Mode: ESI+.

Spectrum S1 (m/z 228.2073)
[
81.0705 [7] <C6H9+>
83.0497 [4] <C5H7O+>
83.0860 [9] <C6H11+>
85.0653 [4]
91.0548 [4] <C7H7+>
93.0703 [6] <C7H9+>
95.0497 [16] <C6H7O+>
95.0860 [6] <C7H11+>
97.0650 [5] <C6H9O+>
99.0444 [4]
105.0340 [4]
105.0703 [4] <C8H9+>
107.0859 [6] <C8H11+>
109.0653 [5] <C7H9O+>
109.1015 [21] <C8H13+>
111.0444 [6]
111.0807 [7] <C7H11O+>
119.0857 [6] <C9H11+>
123.0805 [6] <C8H11O+>
123.1167 [4]
125.0964 [4] <C8H13O+>
127.1118 [6] <C8H15O+>
133.1010 [7]
137.0964 [4]
149.0598 [10]
151.1119 [12]
153.0912 [4]
156.1383 [4] <C9H18NO+>
173.1173 [5]
175.0964 [6]
175.1118 [5]
183.1490 [4] <C10H19N2O+>
184.1696 [100] <C11H22NO+>
185.1729 [7]
193.1219 [5]
211.1324 [4]
]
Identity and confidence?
Ion formula probably C12H26N3O+. This scan alone may not settle the call. Eluted at 3.1 min.

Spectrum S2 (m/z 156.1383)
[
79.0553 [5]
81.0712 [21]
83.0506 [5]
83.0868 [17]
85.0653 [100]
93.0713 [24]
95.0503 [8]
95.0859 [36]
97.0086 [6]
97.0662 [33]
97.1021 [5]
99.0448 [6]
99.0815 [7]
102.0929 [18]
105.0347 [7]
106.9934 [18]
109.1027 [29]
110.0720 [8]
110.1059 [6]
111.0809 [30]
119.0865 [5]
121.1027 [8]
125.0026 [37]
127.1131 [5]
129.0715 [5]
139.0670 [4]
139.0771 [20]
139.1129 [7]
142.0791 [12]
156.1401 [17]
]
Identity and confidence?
Composition C9H18NO+; not identified further. Eluted at 3.0 min.

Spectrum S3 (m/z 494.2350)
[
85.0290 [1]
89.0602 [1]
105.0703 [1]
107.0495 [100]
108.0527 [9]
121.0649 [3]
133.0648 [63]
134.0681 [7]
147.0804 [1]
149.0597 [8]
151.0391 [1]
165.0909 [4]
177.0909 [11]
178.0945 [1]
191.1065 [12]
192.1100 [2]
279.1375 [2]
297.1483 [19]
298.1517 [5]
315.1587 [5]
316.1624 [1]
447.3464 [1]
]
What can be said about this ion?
Small ions: 107.0495 C7H7O+. Candidate ion formulas, none certain: C20H36N3O11+ (95% of fragment height). Eluted at 3.0 min.

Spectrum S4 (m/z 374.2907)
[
81.0704 [33] <C6H9+>
85.0654 [26] <C5H9O+>
93.0704 [33] <C7H9+>
95.0506 [32]
95.0861 [37] <C7H11+>
97.0652 [28] <C6H9O+>
99.0445 [91] <C5H7O2+>
107.0858 [47] <C8H11+>
109.0664 [45]
109.1027 [35]
111.0807 [31] <C7H11O+>
119.0871 [27]
123.0806 [52] <C8H11O+>
125.0962 [59] <C8H13O+>
127.0754 [41] <C7H11O2+>
127.1118 [31] <C8H15O+>
133.1013 [38] <C10H13+>
135.0822 [34]
135.1169 [25] <C10H15+>
137.0963 [28] <C9H13O+>
141.0910 [29] <C8H13O2+>
143.1066 [34] <C8H15O2+>
147.1168 [35] <C11H15+>
149.0959 [40] <C10H13O+>
153.0909 [54] <C9H13O2+>
155.1068 [35] <C9H15O2+>
165.0934 [25]
167.1091 [29]
183.1039 [29]
193.1225 [28] <C12H17O2+>
193.1587 [35] <C13H21O+>
211.1326 [100]
257.1899 [27] <C18H25O+>
275.2002 [87] <C18H27O2+>
293.1794 [25]
293.2157 [74]
]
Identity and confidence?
Ion formula probably C20H40NO5+. The call may need more than this one scan. Eluted at 3.1 min.

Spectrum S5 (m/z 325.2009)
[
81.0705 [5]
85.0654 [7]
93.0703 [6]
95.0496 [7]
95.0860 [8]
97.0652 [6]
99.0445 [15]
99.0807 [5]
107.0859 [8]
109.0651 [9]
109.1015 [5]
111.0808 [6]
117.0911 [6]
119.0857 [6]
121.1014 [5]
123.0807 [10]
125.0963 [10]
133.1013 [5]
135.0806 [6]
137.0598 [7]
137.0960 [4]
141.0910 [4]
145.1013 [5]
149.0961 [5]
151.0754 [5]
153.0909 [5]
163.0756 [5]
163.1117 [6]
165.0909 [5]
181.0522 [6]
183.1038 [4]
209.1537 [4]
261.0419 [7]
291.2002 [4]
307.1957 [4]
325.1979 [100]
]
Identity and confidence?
Candidate ion formulas, none certain: C18H29O5+ (90% of fragment height). Under C18H29O5+: fragment formulas: 209.1537 C13H21O2+, 165.0909 C10H13O2+, 163.1117 C11H15O+, 163.0756 C10H11O2+, 153.0909 C9H13O2+, 151.0754 C9H11O2+, 149.0961 C10H13O+, 145.1013 C11H13+, 141.0910 C8H13O2+, 137.0960 C9H13O+, 137.0598 C8H9O2+, 135.0806 C9H11O+, 133.1013 C10H13+, 125.0963 C8H13O+, 123.0807 C8H11O+, 121.1014 C9H13+, 119.0857 C9H11+, 117.0911 C6H13O2+, 111.0808 C7H11O+, 109.1015 C8H13+, 109.0651 C7H9O+, 107.0859 C8H11+, 99.0807 C6H11O+, 99.0445 C5H7O2+, 97.0652 C6H9O+, 95.0860 C7H11+, 95.0496 C6H7O+, 93.0703 C7H9+, 85.0654 C5H9O+, 81.0705 C6H9+. Eluted at 2.9 min.

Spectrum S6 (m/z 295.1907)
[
81.0705 [68] <C6H9+>
83.0497 [43] <C5H7O+>
85.0654 [41] <C5H9O+>
93.0704 [61] <C7H9+>
95.0507 [48]
95.0860 [68] <C7H11+>
97.0652 [45] <C6H9O+>
99.0456 [79]
99.0809 [37] <C6H11O+>
105.0703 [38] <C8H9+>
107.0859 [78] <C8H11+>
109.0651 [100] <C7H9O+>
109.1014 [42] <C8H13+>
111.0807 [77] <C7H11O+>
119.0872 [48]
121.1014 [46] <C9H13+>
123.0807 [65] <C8H11O+>
125.0599 [62] <C7H9O2+>
125.0978 [80]
127.0755 [60] <C7H11O2+>
127.1119 [51] <C8H15O+>
133.0648 [75] <C9H9O+>
133.1030 [56]
135.0805 [59] <C9H11O+>
137.0979 [38]
145.1013 [39] <C11H13+>
149.0981 [61]
151.1118 [41] <C10H15O+>
153.0910 [76] <C9H13O2+>
167.1091 [62]
195.1046 [43]
209.1172 [74] <C12H17O3+>
211.0785 [46]
237.0909 [38]
277.1844 [54]
295.1943 [46]
]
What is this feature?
C17H27O4+; most likely C17H26O4 as [M+H]+. No structure assigned. Eluted at 3.2 min.

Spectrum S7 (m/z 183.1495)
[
81.0705 [13] <C6H9+>
83.0496 [4] <C5H7O+>
85.0662 [12]
93.0704 [7] <C7H9+>
95.0173 [5]
95.0496 [10] <C6H7O+>
95.0859 [15] <C7H11+>
97.0652 [5] <C6H9O+>
98.9846 [5]
99.0444 [7]
100.0761 [21] <C5H10NO+>
107.0858 [7] <C8H11+>
109.0651 [7] <C7H9O+>
109.1015 [8] <C8H13+>
113.9639 [17]
119.0857 [5] <C9H11+>
121.1013 [5] <C9H13+>
123.0442 [10]
123.0806 [12] <C8H11O+>
123.1170 [4]
125.0598 [12]
125.0962 [6] <C8H13O+>
131.9744 [5]
137.0602 [4]
137.0963 [7] <C9H13O+>
137.1324 [25]
139.1118 [4] <C9H15O+>
147.0802 [5]
153.0546 [10]
155.0703 [3]
156.1382 [100] <C9H18NO+>
157.1417 [13]
159.9691 [3]
161.0991 [6]
165.0933 [10]
183.1500 [15] <C10H19N2O+ (precursor)>
]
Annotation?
C10H19N2O+; most likely C10H18N2O as [M+H]+. No structure assigned. This scan alone may not settle the call. Eluted at 3.1 min.

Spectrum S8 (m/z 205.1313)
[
76.0764 [3] <C3H10NO+>
81.0700 [1]
91.0547 [1]
95.0498 [1]
95.0855 [1]
102.0551 [1]
105.0703 [2]
107.0858 [1]
109.0654 [2]
117.0703 [1]
119.0491 [1]
119.0857 [2]
121.0650 [1]
121.1015 [1]
123.0805 [1]
131.0853 [1]
133.1010 [1]
137.0960 [2]
141.0544 [1]
145.0646 [2]
145.1012 [2]
147.0442 [1]
147.0805 [2]
147.1165 [2]
149.0960 [5] <C10H13O+>
161.0962 [2]
161.1323 [1]
165.0909 [1]
178.1202 [66] <C9H17NNaO+>
179.0699 [2]
179.1237 [8]
188.1285 [1]
189.0906 [1]
189.1277 [2]
196.1308 [2]
205.1313 [100] <C10H18N2NaO+ (precursor)>
]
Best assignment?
Ion formula probably C10H18N2NaO+. Eluted at 3.0 min.

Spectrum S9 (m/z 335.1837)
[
81.0705 [4] <C6H9+>
83.0497 [5] <C5H7O+>
85.0653 [5] <C5H9O+>
93.0704 [5] <C7H9+>
95.0506 [7]
95.0861 [4] <C7H11+>
97.0653 [4] <C6H9O+>
99.0445 [8] <C5H7O2+>
105.0703 [3] <C8H9+>
107.0871 [6]
109.0651 [7] <C7H9O+>
109.1015 [5] <C8H13+>
111.0444 [5] <C6H7O2+>
111.0807 [4] <C7H11O+>
113.0600 [4] <C6H9O2+>
119.0859 [5] <C9H11+>
121.0650 [5] <C8H9O+>
123.0808 [5] <C8H11O+>
125.0613 [4]
125.0963 [6] <C8H13O+>
127.0756 [4] <C7H11O2+>
133.1012 [4] <C10H13+>
135.0803 [5] <C9H11O+>
145.1031 [5]
149.0980 [4]
151.0757 [4] <C9H11O2+>
153.0911 [4] <C9H13O2+>
163.1117 [5] <C11H15O+>
191.1064 [5] <C12H15O2+>
207.1411 [7]
225.1521 [3]
251.1296 [4]
283.1590 [8]
301.1642 [6]
317.1783 [6]
335.1826 [100] <C17H28NaO5+ (precursor)>
]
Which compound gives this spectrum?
Ion formula probably C17H28NaO5+. This scan alone may not settle the call. Eluted at 2.9 min.
Chance of each structure for C17H28O5 [M+Na]+: Arteether, CCOC1OC2OC3(C)CCC4C(C)CCC(C1C)C24OO3 0.24 | something else 0.76

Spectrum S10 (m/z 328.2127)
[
81.0705 [51] <C6H9+>
83.0498 [36] <C5H7O+>
85.0653 [47] <C5H9O+>
93.0703 [55] <C7H9+>
95.0496 [48] <C6H7O+>
95.0860 [64] <C7H11+>
97.0663 [38]
99.0445 [100] <C5H7O2+>
105.0702 [40] <C8H9+>
107.0859 [90] <C8H11+>
109.0663 [54]
109.1016 [40] <C8H13+>
111.0808 [31] <C7H11O+>
119.0871 [39]
121.1013 [43] <C9H13+>
123.0806 [80] <C8H11O+>
125.0598 [41] <C7H9O2+>
125.0963 [96] <C8H13O+>
127.0755 [43] <C7H11O2+>
127.1118 [61] <C8H15O+>
133.1013 [41] <C10H13+>
135.0806 [35] <C9H11O+>
143.1068 [35] <C8H15O2+>
145.1012 [38] <C11H13+>
147.1167 [37] <C11H15+>
149.0234 [34] <C8H5O3+>
149.0962 [36] <C10H13O+>
153.0911 [41] <C9H13O2+>
155.1087 [69]
163.1120 [32] <C11H15O+>
183.1018 [65] <C10H15O3+>
189.1301 [45]
211.1692 [35] <C13H23O2+>
275.2050 [54]
293.2162 [37]
328.2126 [34] <C17H30NO5+ (precursor)>
]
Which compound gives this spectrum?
Ion formula probably C17H30NO5+. Another ion of the same compound would help confirm this. Eluted at 3.2 min.

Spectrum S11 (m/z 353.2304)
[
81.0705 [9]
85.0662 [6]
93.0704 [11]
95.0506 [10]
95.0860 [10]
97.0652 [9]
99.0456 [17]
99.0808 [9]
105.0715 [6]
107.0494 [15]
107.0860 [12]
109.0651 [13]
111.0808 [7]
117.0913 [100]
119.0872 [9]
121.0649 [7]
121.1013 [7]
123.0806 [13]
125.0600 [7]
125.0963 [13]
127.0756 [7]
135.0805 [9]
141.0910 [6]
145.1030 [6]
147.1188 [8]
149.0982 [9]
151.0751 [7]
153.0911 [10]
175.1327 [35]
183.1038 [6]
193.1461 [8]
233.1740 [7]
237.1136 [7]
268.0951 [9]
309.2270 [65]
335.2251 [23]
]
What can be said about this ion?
Small ions: 141.0910 C8H13O2+, 135.0805 C9H11O+, 127.0756 C7H11O2+, 125.0963 C8H13O+, 125.0600 C7H9O2+, 123.0806 C8H11O+, 121.1013 C9H13+, 121.0649 C8H9O+, 117.0913 C6H13O2+, 111.0808 C7H11O+, 109.0651 C7H9O+, 107.0860 C8H11+, 107.0494 C7H7O+, 99.0808 C6H11O+, 97.0652 C6H9O+, 95.0860 C7H11+, 93.0704 C7H9+, 81.0705 C6H9+. Eluted at 3.0 min.

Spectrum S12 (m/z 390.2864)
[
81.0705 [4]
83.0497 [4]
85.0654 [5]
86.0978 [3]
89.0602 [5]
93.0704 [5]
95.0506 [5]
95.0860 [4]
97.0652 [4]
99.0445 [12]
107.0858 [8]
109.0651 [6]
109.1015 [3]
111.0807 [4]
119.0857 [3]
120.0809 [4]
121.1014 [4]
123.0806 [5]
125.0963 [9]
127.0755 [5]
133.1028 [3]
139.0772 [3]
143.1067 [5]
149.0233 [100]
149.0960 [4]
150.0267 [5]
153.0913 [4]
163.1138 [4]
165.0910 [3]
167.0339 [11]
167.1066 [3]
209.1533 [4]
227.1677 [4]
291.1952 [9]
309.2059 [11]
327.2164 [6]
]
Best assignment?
Small ions: 143.1067 C8H15O2+, 127.0755 C7H11O2+, 125.0963 C8H13O+, 123.0806 C8H11O+, 109.0651 C7H9O+, 107.0858 C8H11+, 99.0445 C5H7O2+, 89.0602 C4H9O2+. Eluted at 3.1 min.

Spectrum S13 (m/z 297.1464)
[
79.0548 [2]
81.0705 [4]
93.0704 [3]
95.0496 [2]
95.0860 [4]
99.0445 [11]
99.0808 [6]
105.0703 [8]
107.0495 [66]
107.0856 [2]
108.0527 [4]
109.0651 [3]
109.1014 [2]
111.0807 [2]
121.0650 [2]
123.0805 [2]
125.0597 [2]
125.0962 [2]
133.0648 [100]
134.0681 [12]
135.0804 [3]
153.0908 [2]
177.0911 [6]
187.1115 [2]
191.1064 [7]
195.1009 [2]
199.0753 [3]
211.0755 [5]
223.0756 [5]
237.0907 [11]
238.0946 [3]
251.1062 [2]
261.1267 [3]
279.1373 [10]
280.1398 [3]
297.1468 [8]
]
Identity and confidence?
Candidate ion formulas, none certain: C12H26O6P+ (64% of fragment height). If right, neutral C12H25O6P, [M+H]+. Under C12H26O6P+: peaks explained: 191.1064 C12H15O2+, 177.0911 C11H13O2+, 133.0648 C9H9O+, 107.0495 C7H7O+, 105.0703 C8H9+, 99.0808 C6H11O+, 99.0445 C5H7O2+. Eluted at 3.0 min.

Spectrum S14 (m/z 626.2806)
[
81.0340 [1]
85.0290 [4] <C4H5O2+>
87.0446 [6] <C4H7O2+>
89.0602 [7] <C4H9O2+>
95.0494 [1]
97.0288 [8] <C5H5O2+>
105.0702 [2]
107.0495 [100] <C7H7O+>
108.0528 [8]
111.0443 [1]
115.0392 [11] <C5H7O3+>
121.0649 [3]
127.0391 [1]
133.0648 [69] <C9H9O+>
133.0854 [4] <C6H13O3+>
134.0681 [6]
145.0495 [1]
149.0596 [11] <C9H9O2+>
150.0629 [1]
165.0910 [6] <C10H13O2+>
177.0910 [14] <C11H13O2+>
178.0941 [2]
181.0495 [3]
184.0733 [2]
185.0960 [1]
191.1066 [14] <C12H15O2+>
192.1100 [2]
279.1379 [5] <C19H19O2+>
280.1414 [1]
297.1482 [33] <C19H21O3+>
298.1516 [8]
315.1587 [17] <C19H23O4+>
316.1622 [4]
321.1478 [2]
447.3450 [2]
]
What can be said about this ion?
[M+NH4]+ of C30H40O13; a weak lead is O=C(CCc1ccc(O)cc1)CC(CCc1ccc(O)cc1)OC1OCC(O)C(OC2OC(CO)C(O)C(O)C2O)C1O or something close to it. Likely class: Diarylheptanoids. Eluted at 2.9 min.
Chance of each structure for C30H40O13 [M+NH4]+: O=C(CCc1ccc(O)cc1)CC(CCc1ccc(O)cc1)OC1OC(CO)C(O)C(O)C1OC1OCC(O)(CO)C1O 0.05 | O=C(CCc1ccc(O)cc1)CC(CCc1ccc(O)cc1)OC1OC(COC2OC(CO)C(O)C2O)C(O)C(O)C1O 0.04 | O=C(CCc1ccc(O)cc1)CC(CCc1ccc(O)cc1)OC1OC(COC2OCC(O)(CO)C2O)C(O)C(O)C1O 0.04 | O=C(CCc1ccc(O)cc1)CC(CCc1ccc(O)cc1)OC1OCC(O)C(OC2OC(CO)C(O)C(O)C2O)C1O 0.03 | something else 0.84

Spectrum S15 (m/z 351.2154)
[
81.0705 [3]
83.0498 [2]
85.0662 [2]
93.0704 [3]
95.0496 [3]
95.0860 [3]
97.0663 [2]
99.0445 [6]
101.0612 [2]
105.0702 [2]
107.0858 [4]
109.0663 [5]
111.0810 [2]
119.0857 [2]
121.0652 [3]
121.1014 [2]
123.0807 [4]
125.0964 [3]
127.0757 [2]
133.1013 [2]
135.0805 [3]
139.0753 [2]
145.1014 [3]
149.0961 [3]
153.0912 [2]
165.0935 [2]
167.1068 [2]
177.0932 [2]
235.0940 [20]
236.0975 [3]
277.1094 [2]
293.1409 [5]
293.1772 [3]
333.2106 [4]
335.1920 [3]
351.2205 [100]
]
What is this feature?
Small ions: 153.0912 C9H13O2+, 149.0961 C10H13O+, 145.1014 C11H13+, 135.0805 C9H11O+, 133.1013 C10H13+, 127.0757 C7H11O2+, 125.0964 C8H13O+, 123.0807 C8H11O+, 121.1014 C9H13+, 121.0652 C8H9O+, 119.0857 C9H11+, 111.0810 C7H11O+, 107.0858 C8H11+, 105.0702 C8H9+, 99.0445 C5H7O2+, 95.0860 C7H11+, 95.0496 C6H7O+, 93.0704 C7H9+, 83.0498 C5H7O+, 81.0705 C6H9+. Eluted at 3.1 min.

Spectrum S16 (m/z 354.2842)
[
81.0704 [14] <C6H9+>
83.0505 [10]
85.0661 [10]
87.0455 [11]
89.0602 [27] <C4H9O2+>
93.0714 [14]
95.0507 [18]
95.0861 [13] <C7H11+>
97.0662 [11]
99.0446 [19] <C5H7O2+>
99.0818 [10]
107.0505 [10]
107.0860 [20] <C8H11+>
109.0663 [14]
111.0809 [14] <C7H11O+>
117.0912 [100] <C6H13O2+>
123.0452 [16]
123.0822 [15]
125.0612 [10]
125.0964 [16] <C8H13O+>
133.0876 [13]
133.1032 [10]
135.0823 [15]
149.0980 [15]
151.0751 [13] <C9H11O2+>
153.0931 [14]
161.0984 [10]
163.1140 [11]
165.0930 [12]
175.1330 [29] <C9H19O3+>
181.0523 [10]
203.0342 [14]
233.0481 [11]
252.1956 [13] <C15H26NO2+>
309.2275 [57] <C15H33O6+>
310.2301 [16]
]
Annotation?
C17H40NO6+; most likely C17H36O6 as [M+NH4]+. No structure assigned. Eluted at 3.0 min.
Chance of each structure for C17H36O6 [M+NH4]+: CCOCC(C)OCC(C)OCC(C)OCC(C)OCC(C)O 0.17 | CCOC(C)COC(C)COC(C)COC(C)COC(C)CO 0.05 | something else 0.78

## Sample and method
Species: Homo sapiens
Acquired on: Q Exactive
Preparation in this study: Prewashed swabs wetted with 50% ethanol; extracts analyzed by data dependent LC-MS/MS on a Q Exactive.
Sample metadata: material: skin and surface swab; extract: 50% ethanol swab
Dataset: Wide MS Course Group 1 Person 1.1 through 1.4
